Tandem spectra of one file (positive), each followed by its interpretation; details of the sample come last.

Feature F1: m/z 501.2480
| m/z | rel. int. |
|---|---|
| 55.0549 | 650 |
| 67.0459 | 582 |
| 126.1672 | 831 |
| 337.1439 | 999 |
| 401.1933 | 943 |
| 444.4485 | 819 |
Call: [M+H]+ of C28H36O8; best candidate, uncertain: Angeloylgomisin H, CC=C(C)C(=O)Oc1c(OC)c(OC)cc2c1-c1c(cc(OC)c(OC)c1OC)CC(C)(O)C(C)C2. Energy setting: 27.5.

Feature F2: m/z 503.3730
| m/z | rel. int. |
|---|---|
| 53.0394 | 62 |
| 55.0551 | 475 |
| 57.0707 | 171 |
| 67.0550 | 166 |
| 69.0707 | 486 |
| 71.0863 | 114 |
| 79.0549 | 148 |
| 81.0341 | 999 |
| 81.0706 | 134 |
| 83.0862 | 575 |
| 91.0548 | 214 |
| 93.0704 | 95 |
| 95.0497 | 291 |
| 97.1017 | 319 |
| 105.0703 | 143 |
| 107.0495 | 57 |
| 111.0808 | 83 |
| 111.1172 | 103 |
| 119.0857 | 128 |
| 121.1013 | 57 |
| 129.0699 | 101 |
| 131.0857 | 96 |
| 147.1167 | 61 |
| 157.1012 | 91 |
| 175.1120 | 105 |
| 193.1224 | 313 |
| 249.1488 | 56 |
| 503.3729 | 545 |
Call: Ion formula probably C31H51O5+. Energy setting: 27.5.
Assigned peaks: 53.0394: C4H5+; 55.0551: C4H7+; 57.0707: C4H9+; 67.0550: C5H7+; 69.0707: C5H9+; 71.0863: C5H11+; 79.0549: C6H7+; 81.0341: C5H5O+; 81.0706: C6H9+; 83.0862: C6H11+; 91.0548: C7H7+; 93.0704: C7H9+; 95.0497: C6H7O+; 97.1017: C7H13+; 105.0703: C8H9+; 107.0495: C7H7O+; 111.0808: C7H11O+; 111.1172: C8H15+; 119.0857: C9H11+; 121.1013: C9H13+; 129.0699: C10H9+; 131.0857: C10H11+; 147.1167: C11H15+; 157.1012: C12H13+; 175.1120: C12H15O+; 193.1224: C12H17O2+; 249.1488: C15H21O3+; 503.3729: precursor

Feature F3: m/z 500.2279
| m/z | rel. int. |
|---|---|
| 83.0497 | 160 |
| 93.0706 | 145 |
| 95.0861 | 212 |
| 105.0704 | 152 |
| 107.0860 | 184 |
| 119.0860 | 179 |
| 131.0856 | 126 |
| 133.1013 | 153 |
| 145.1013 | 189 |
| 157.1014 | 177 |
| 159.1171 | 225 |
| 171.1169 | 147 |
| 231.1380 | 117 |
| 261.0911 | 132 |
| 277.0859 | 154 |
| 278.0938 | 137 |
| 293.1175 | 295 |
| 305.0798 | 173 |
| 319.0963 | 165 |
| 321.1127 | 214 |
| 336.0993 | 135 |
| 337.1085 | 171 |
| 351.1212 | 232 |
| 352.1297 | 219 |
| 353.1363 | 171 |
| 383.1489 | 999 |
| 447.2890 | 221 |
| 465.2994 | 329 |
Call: Small ions: 171.1169 C13H15+, 159.1171 C12H15+, 157.1014 C12H13+, 145.1013 C11H13+, 133.1013 C10H13+, 131.0856 C10H11+, 119.0860 C9H11+, 107.0860 C8H11+, 105.0704 C8H9+, 95.0861 C7H11+, 93.0706 C7H9+, 83.0497 C5H7O+. Formula: undetermined. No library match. Energy setting: 27.5.

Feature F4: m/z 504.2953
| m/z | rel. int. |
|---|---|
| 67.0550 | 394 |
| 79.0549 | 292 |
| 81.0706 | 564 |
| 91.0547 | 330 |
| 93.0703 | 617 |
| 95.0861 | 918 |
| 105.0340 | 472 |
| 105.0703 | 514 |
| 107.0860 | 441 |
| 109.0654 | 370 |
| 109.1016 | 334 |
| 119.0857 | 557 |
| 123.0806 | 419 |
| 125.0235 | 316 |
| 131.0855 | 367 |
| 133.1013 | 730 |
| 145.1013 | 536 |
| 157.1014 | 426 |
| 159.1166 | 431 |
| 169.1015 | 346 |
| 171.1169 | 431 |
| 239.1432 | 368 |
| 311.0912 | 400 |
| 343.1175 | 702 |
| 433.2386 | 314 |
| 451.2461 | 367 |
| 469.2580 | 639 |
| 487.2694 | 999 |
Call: Ion formula probably C28H42NO7+. Energy setting: 27.5.
Assigned peaks: 67.0550: C5H7+; 79.0549: C6H7+; 81.0706: C6H9+; 91.0547: C7H7+; 93.0703: C7H9+; 95.0861: C7H11+; 105.0340: C7H5O+; 105.0703: C8H9+; 107.0860: C8H11+; 109.0654: C7H9O+; 109.1016: C8H13+; 119.0857: C9H11+; 123.0806: C8H11O+; 125.0235: C6H5O3+; 131.0855: C10H11+; 133.1013: C10H13+; 145.1013: C11H13+; 157.1014: C12H13+; 159.1166: C12H15+; 169.1015: C13H13+; 171.1169: C13H15+; 239.1432: C17H19O+; 433.2386: C28H33O4+ (loss of H9NO3); 469.2580: C28H37O6+ (loss of H2O + NH3); 487.2694: C28H39O7+ (loss of NH3)

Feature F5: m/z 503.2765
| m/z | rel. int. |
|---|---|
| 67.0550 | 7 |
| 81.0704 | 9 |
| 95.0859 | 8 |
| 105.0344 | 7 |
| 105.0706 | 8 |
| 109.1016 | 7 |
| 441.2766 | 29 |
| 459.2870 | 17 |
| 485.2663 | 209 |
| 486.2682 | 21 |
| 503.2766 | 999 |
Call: Mass differences fit H2O to 485.2663. Ranked ion formulas (unconfirmed): C27H39N2O7+ 0.27. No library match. Energy setting: 27.5.

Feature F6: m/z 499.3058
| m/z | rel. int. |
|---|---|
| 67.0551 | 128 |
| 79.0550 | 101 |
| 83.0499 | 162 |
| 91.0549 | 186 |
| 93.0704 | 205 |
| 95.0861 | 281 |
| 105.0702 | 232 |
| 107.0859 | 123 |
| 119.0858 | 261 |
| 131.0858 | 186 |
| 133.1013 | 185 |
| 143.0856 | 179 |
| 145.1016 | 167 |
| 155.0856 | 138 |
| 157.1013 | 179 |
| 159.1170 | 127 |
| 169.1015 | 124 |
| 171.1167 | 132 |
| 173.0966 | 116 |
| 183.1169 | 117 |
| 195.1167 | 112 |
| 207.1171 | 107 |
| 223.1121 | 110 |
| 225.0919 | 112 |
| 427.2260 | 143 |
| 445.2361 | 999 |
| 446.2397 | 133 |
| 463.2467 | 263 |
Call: Likely formula C30H42O6 ([M+H]+, ion C30H43O6+). Energy setting: 27.5.
Assigned peaks: 67.0551: C5H7+; 79.0550: C6H7+; 83.0499: C5H7O+; 91.0549: C7H7+; 93.0704: C7H9+; 95.0861: C7H11+; 105.0702: C8H9+; 107.0859: C8H11+; 119.0858: C9H11+; 131.0858: C10H11+; 133.1013: C10H13+; 143.0856: C11H11+; 145.1016: C11H13+; 155.0856: C12H11+; 157.1013: C12H13+; 159.1170: C12H15+; 169.1015: C13H13+; 171.1167: C13H15+; 173.0966: C12H13O+; 183.1169: C14H15+; 195.1167: C15H15+; 207.1171: C16H15+; 223.1121: C16H15O+; 225.0919: C15H13O2+

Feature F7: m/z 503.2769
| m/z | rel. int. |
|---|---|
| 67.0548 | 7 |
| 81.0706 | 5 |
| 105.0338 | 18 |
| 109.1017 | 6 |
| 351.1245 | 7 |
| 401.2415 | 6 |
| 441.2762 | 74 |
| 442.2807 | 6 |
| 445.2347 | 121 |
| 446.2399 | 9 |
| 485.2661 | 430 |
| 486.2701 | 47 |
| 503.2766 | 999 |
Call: Mass differences fit H2O to 485.2661. Ranked ion formulas (unconfirmed): C25H44O8P+ 0.64; C30H40NaO5+ 0.16. The first would be C25H43O8P as [M+H]+. If C25H44O8P+: fragments: 485.2661 C25H42O7P+, 445.2347 C22H38O7P+, 441.2762 C24H42O5P+, 105.0338 C7H5O+. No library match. Energy setting: 27.5.

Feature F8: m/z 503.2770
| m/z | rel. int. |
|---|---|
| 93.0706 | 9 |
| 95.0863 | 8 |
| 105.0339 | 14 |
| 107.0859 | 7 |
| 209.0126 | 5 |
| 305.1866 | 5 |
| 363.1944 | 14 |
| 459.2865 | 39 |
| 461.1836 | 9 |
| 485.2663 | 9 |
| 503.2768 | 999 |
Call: Mass differences fit H2O to 485.2663. Small ions: 107.0859 C8H11+. Formula: undetermined. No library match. Energy setting: 27.5.

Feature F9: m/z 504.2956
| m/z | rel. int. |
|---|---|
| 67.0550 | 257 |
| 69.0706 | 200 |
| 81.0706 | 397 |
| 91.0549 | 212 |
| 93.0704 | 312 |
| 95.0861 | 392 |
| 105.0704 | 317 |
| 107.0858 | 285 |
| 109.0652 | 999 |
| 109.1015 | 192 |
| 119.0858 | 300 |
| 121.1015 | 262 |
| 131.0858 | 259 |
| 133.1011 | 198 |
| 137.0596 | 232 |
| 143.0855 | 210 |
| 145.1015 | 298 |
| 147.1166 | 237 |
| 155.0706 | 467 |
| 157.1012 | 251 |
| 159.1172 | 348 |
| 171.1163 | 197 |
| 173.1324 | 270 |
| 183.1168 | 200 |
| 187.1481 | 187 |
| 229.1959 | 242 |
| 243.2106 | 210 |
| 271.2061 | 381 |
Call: Small ions: 173.1324 C13H17+, 159.1172 C12H15+, 157.1012 C12H13+, 155.0706 C8H11O3+, 147.1166 C11H15+, 145.1015 C11H13+, 143.0855 C11H11+, 133.1011 C10H13+, 131.0858 C10H11+, 121.1015 C9H13+, 119.0858 C9H11+, 109.1015 C8H13+, 109.0652 C7H9O+, 107.0858 C8H11+, 105.0704 C8H9+, 95.0861 C7H11+, 93.0704 C7H9+. Formula: undetermined. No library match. Energy setting: 27.5.

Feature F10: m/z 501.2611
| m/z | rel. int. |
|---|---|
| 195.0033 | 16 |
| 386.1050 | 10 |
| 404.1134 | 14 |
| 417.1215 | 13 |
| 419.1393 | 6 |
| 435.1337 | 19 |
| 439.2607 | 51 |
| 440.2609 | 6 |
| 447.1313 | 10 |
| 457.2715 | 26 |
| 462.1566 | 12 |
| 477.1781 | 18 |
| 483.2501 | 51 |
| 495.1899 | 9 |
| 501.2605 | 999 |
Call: Mass differences fit CO2 to 457.2715. Ranked ion formulas (unconfirmed): C30H38NaO5+ 0.39; C27H37N2O7+ 0.13. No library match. Energy setting: 27.5.

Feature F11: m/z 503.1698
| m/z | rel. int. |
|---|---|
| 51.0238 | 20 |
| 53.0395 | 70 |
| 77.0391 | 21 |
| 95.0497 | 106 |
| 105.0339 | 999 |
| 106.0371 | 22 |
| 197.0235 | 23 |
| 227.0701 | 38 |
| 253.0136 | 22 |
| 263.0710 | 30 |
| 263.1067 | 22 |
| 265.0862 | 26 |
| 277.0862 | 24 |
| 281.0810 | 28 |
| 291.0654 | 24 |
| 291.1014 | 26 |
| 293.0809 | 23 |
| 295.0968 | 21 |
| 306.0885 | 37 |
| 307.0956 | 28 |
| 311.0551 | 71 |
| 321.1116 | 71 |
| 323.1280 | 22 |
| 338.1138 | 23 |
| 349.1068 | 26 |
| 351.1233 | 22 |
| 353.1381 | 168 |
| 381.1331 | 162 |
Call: Likely formula C29H26O8 ([M+H]+, ion C29H27O8+). Energy setting: 27.5.
Assigned peaks: 53.0395: C4H5+; 95.0497: C6H7O+; 105.0339: C7H5O+; 311.0551: C17H11O6+; 353.1381: C21H21O5+; 381.1331: C22H21O6+

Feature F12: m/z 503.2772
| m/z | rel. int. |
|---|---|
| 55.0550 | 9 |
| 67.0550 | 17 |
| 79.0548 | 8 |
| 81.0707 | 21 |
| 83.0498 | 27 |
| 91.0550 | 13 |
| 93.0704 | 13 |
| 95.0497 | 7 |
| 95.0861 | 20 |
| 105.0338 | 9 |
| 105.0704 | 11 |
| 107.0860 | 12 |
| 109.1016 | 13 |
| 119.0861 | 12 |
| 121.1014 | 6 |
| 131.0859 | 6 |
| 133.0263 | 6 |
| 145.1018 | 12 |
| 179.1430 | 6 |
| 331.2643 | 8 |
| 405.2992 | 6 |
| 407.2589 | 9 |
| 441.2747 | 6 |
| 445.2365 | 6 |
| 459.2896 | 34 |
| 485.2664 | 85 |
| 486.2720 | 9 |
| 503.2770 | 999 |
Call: Mass differences fit H2O to 485.2664. Small ions: 145.1018 C11H13+, 131.0859 C10H11+, 121.1014 C9H13+, 119.0861 C9H11+, 109.1016 C8H13+, 107.0860 C8H11+, 105.0704 C8H9+, 95.0861 C7H11+, 95.0497 C6H7O+, 93.0704 C7H9+, 83.0498 C5H7O+, 79.0548 C6H7+. Formula: undetermined. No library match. Energy setting: 27.5.

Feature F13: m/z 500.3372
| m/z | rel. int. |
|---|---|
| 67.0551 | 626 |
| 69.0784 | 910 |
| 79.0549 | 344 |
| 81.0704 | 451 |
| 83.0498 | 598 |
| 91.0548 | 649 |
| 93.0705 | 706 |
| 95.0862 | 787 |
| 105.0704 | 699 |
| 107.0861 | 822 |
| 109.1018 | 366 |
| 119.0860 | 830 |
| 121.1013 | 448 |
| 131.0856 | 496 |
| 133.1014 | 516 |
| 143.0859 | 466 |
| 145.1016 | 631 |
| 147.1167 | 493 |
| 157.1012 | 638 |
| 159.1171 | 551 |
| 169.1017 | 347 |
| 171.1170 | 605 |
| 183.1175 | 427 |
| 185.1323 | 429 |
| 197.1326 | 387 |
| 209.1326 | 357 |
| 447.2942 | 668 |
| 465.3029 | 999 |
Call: Likely formula C30H42O5 ([M+NH4]+, ion C30H46NO5+). Energy setting: 27.5.
Assigned peaks: 67.0551: C5H7+; 79.0549: C6H7+; 81.0704: C6H9+; 83.0498: C5H7O+; 91.0548: C7H7+; 93.0705: C7H9+; 95.0862: C7H11+; 105.0704: C8H9+; 107.0861: C8H11+; 109.1018: C8H13+; 119.0860: C9H11+; 121.1013: C9H13+; 131.0856: C10H11+; 133.1014: C10H13+; 143.0859: C11H11+; 145.1016: C11H13+; 147.1167: C11H15+; 157.1012: C12H13+; 159.1171: C12H15+; 169.1017: C13H13+; 171.1170: C13H15+; 183.1175: C14H15+; 185.1323: C14H17+; 197.1326: C15H17+; 209.1326: C16H17+

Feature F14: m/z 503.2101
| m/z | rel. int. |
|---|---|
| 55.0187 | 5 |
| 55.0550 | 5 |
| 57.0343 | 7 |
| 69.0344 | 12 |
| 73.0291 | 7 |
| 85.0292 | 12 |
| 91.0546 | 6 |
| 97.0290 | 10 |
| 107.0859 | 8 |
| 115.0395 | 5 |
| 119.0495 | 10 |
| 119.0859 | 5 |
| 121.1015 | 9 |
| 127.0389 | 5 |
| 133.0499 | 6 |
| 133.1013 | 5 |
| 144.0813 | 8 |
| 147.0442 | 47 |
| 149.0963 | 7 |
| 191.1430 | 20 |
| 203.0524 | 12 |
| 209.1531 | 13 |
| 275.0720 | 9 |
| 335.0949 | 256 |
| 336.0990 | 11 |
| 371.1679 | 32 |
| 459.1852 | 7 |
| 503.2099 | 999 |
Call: Likely formula C21H36O12 ([M+Na]+, ion C21H36NaO12+). Energy setting: 27.5.
Assigned peaks: 69.0344: C4H5O+; 85.0292: C4H5O2+; 147.0442: C9H7O2+; 191.1430: C13H19O+; 203.0524: C6H12NaO6+; 209.1531: C13H21O2+; 335.0949: C11H20NaO10+; 371.1679: C16H28NaO8+; 503.2099: precursor

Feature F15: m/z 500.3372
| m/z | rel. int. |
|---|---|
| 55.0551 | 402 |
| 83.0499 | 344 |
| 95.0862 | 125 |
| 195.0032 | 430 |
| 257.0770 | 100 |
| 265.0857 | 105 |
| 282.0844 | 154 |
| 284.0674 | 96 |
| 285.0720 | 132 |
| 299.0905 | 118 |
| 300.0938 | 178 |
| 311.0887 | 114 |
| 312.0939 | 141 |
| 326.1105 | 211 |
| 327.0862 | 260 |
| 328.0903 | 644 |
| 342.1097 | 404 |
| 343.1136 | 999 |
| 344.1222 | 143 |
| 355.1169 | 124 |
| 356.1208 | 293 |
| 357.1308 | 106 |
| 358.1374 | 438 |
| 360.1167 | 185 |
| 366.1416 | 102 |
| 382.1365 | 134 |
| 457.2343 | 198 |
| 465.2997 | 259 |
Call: Mass differences fit H2O + NH3 to 465.2997. Formula: undetermined. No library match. Energy setting: 27.5.

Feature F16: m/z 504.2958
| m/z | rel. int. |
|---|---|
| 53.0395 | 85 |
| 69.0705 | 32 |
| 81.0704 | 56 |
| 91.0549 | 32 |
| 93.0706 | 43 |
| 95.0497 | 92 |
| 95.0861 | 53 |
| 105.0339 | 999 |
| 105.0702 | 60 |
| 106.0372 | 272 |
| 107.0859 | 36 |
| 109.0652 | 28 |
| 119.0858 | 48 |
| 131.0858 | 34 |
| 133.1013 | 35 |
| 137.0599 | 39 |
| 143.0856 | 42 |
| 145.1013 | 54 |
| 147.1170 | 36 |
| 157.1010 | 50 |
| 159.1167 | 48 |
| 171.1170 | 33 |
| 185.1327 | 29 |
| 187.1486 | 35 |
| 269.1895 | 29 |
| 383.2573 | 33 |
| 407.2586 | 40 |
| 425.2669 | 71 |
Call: Likely formula C28H38O7 ([M+NH4]+, ion C28H42NO7+). Energy setting: 27.5.
Assigned peaks: 53.0395: C4H5+; 81.0704: C6H9+; 93.0706: C7H9+; 95.0497: C6H7O+; 95.0861: C7H11+; 105.0339: C7H5O+; 105.0702: C8H9+; 119.0858: C9H11+; 143.0856: C11H11+; 145.1013: C11H13+; 157.1010: C12H13+; 159.1167: C12H15+; 407.2586: C27H35O3+ (loss of CH7NO4)

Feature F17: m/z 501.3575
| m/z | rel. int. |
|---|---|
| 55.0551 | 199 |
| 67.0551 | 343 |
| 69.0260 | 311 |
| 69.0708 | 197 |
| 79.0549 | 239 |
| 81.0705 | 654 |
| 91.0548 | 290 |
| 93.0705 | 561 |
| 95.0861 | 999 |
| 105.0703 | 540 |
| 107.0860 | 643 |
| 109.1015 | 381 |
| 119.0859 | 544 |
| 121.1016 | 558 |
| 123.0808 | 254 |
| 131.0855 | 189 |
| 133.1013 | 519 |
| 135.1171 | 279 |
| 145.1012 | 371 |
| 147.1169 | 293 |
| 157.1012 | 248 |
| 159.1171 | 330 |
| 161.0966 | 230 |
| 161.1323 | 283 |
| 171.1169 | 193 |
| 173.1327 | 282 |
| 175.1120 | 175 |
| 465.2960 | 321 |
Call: Likely formula C31H48O5 ([M+H]+, ion C31H49O5+). Energy setting: 27.5.
Chance of each structure for C31H48O5 [M+H]+: C=C(C)C1CCC2C(=CC(OC)C3(C)C(C(C)CCC=C(C)C(=O)O)CCC23C)C1(C)CCC(=O)O (0.06); C=C(C)C1CCC2C(=CCC3(C)C(C(C)CC(O)C=C(C)C(=O)O)CCC23C)C1(C)CCC(=O)OC (0.04); C=C(CO)C1CCC2C(=CCC3(C)C(C(C)CCC=C(C)C(=O)O)CCC23C)C1(C)CCC(=O)OC (0.04); other (0.86)
Assigned peaks: 55.0551: C4H7+; 67.0551: C5H7+; 69.0708: C5H9+; 79.0549: C6H7+; 81.0705: C6H9+; 91.0548: C7H7+; 93.0705: C7H9+; 95.0861: C7H11+; 105.0703: C8H9+; 107.0860: C8H11+; 109.1015: C8H13+; 119.0859: C9H11+; 121.1016: C9H13+; 123.0808: C8H11O+; 131.0855: C10H11+; 133.1013: C10H13+; 135.1171: C10H15+; 145.1012: C11H13+; 147.1169: C11H15+; 157.1012: C12H13+; 159.1171: C12H15+; 161.0966: C11H13O+; 161.1323: C12H17+; 171.1169: C13H15+; 173.1327: C13H17+; 175.1120: C12H15O+

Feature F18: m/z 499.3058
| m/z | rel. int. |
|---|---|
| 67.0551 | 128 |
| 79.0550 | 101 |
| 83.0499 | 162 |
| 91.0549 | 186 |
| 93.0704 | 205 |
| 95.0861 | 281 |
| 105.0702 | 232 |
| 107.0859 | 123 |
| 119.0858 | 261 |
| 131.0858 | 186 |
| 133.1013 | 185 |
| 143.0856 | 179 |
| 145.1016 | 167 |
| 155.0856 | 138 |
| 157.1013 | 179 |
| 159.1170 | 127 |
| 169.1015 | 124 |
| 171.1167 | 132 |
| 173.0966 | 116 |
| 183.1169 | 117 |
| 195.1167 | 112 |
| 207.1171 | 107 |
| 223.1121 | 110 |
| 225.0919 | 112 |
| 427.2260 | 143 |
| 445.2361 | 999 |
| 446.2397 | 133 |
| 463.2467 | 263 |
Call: Likely formula C30H42O6 ([M+H]+, ion C30H43O6+). Energy setting: 27.5.
Assigned peaks: 67.0551: C5H7+; 79.0550: C6H7+; 83.0499: C5H7O+; 91.0549: C7H7+; 93.0704: C7H9+; 95.0861: C7H11+; 105.0702: C8H9+; 107.0859: C8H11+; 119.0858: C9H11+; 131.0858: C10H11+; 133.1013: C10H13+; 143.0856: C11H11+; 145.1016: C11H13+; 155.0856: C12H11+; 157.1013: C12H13+; 159.1170: C12H15+; 169.1015: C13H13+; 171.1167: C13H15+; 173.0966: C12H13O+; 183.1169: C14H15+; 195.1167: C15H15+; 207.1171: C16H15+; 223.1121: C16H15O+; 225.0919: C15H13O2+

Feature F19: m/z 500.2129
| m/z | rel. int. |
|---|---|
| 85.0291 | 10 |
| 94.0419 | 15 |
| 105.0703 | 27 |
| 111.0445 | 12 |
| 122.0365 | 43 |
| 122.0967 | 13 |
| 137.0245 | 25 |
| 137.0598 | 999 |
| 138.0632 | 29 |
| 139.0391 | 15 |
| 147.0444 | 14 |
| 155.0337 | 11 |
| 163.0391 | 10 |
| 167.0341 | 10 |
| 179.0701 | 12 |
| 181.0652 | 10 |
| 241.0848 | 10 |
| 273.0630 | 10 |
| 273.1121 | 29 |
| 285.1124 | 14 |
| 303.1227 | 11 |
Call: Tentatively COc1cc(C(CO)C(O)c2ccc(OC3OC(CO)C(O)C(O)C3O)c(OC)c2)ccc1O or a related isomer (C23H30O11, [M+NH4]+). Energy setting: 27.5.
Chance of each structure for C23H30O11 [M+NH4]+: Hovetrichoside A, COc1cc(C(CO)C(OC2OC(CO)C(O)C(O)C2O)c2ccc(O)c(OC)c2)ccc1O (0.12); COc1cc(C(CO)C(O)c2ccc(OC3OC(CO)C(O)C(O)C3O)c(OC)c2)ccc1O (0.11); other (0.77)
Assigned peaks: 137.0598: C8H9O2+

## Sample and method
Source given for the study: Schisandra chinensis
MS platform: Q Exactive
Study: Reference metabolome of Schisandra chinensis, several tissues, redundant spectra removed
